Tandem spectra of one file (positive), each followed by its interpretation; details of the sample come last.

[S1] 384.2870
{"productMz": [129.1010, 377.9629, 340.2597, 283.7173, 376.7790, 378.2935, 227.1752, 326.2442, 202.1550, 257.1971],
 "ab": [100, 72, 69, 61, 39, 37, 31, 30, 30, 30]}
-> Tentative composition C25H38NO2+. tR 6.5 min.

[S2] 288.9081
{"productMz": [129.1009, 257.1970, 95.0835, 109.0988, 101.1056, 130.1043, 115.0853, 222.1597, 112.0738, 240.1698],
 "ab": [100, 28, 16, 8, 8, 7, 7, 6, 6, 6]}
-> No confident formula. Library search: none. tR 6.8 min.

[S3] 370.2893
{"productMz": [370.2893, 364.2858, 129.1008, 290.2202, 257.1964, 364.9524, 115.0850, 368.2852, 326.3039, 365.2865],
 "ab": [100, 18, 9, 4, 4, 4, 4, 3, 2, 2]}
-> Fragments with one fitting formula: 115.0850 C5H11N2O+. No confident formula. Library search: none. tR 6.3 min.

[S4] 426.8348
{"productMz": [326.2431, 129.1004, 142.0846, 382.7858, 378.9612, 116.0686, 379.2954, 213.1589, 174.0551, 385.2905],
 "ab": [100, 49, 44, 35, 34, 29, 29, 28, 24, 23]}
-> Fragments with one fitting formula: 116.0686 C5H10NO2+. No confident formula. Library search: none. tR 6.1 min.

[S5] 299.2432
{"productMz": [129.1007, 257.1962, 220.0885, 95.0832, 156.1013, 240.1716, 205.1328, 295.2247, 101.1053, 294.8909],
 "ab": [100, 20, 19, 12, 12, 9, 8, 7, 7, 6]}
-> Losses from the precursor: C3H6 to 257.1962. Fragments with one fitting formula: 101.1053 C5H13N2+. Formula candidates: C15H31N4O2+ (score 0.09, explains 60%). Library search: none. tR 6.1 min.

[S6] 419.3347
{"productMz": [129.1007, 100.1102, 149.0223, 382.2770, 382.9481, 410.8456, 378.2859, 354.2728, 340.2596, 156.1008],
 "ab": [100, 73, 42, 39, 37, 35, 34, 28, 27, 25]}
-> Fragments with one fitting formula: 100.1102 C6H14N+. No confident formula. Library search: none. tR 6.6 min.

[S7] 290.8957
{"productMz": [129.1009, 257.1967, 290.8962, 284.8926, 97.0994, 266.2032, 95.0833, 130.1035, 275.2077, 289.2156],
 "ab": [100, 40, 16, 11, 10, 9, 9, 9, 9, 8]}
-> No confident formula. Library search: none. tR 6.6 min.

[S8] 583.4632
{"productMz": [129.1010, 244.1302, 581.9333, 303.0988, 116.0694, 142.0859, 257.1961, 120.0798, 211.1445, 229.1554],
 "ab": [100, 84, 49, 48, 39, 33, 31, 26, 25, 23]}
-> Fragments with one fitting formula: 116.0694 C5H10NO2+. No confident formula. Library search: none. tR 6.5 min.

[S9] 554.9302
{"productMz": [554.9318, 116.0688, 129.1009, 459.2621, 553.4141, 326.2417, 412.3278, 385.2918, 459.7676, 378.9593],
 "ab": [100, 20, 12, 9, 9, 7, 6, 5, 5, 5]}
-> Fragments with one fitting formula: 116.0688 C5H10NO2+. No confident formula. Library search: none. tR 6.3 min.

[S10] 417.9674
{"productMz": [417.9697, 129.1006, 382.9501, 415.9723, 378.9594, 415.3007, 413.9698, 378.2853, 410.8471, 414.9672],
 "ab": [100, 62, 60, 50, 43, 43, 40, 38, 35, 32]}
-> No confident formula. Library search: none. tR 6.8 min.

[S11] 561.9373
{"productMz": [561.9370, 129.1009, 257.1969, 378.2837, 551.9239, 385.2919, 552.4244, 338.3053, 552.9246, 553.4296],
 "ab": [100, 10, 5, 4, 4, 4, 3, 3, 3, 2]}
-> No confident formula. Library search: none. tR 6.2 min.

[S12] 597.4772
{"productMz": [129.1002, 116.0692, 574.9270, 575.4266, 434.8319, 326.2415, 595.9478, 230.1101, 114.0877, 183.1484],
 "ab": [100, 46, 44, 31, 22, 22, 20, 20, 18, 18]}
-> Fragments with one fitting formula: 116.0692 C5H10NO2+. No confident formula. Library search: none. tR 6.7 min.

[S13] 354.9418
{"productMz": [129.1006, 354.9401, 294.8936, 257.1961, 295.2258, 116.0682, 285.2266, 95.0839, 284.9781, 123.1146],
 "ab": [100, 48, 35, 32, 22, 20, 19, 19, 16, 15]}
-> Fragments with one fitting formula: 116.0682 C5H10NO2+. No confident formula. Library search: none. tR 6.6 min.

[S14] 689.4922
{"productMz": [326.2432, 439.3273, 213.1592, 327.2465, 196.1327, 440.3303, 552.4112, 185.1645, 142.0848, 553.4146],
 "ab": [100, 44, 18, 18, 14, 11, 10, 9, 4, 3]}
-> Likely formula C37H64N6O6 ([M+H]+, ion C37H65N6O6+). (p = 0.71). tR 6.8 min.
Ranked candidates for C37H64N6O6 [M+H]+: CNC(C(=O)NC(C(=O)N(C)C(C(=O)N(C)C(C(=O)N(C)C(C(=O)NCCc1ccc(O)cc1)C(C)C)C(C)C)C(C)C)C(C)C)C(C)C 0.08; CNC(C(=O)NC(C(=O)N(C)C(C(=O)N(C)C(C(=O)N(C)C(C(=O)NCC(O)c1ccccc1)C(C)C)C(C)C)C(C)C)C(C)C)C(C)C 0.07; CNC(C(=O)NC(C(=O)N(C)C(C(=O)N(C)C(C(=O)N(C)C(C(=O)NCCc1ccccc1O)C(C)C)C(C)C)C(C)C)C(C)C)C(C)C (in silico) 0.05; CNC(C(=O)NC(C(=O)N(C)C(C(=O)N(C)C(C(=O)N(C)C(C(=O)NCCc1cccc(O)c1)C(C)C)C(C)C)C(C)C)C(C)C)C(C)C (in silico) 0.03; not listed 0.77
Peaks: 185.1645 C10H21N2O+; 196.1327 C11H18NO2+; 213.1592 C11H21N2O2+

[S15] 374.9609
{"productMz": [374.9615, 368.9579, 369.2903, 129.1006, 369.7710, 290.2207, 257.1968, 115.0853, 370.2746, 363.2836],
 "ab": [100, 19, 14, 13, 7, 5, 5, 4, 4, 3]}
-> Fragments with one fitting formula: 115.0853 C5H11N2O+. No confident formula. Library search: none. tR 6.7 min.

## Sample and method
Organism or sample type: Xenorhabdus
Acquired on: impact
Preparation in this study: Bacterial culture extracts analysed by UPLC-HRMS on a Bruker impact QTOF instrument.
Dataset: Xenorhabdus Photorhabdus GoetheUni
Tags: Xenorhabdus, Photorhabus
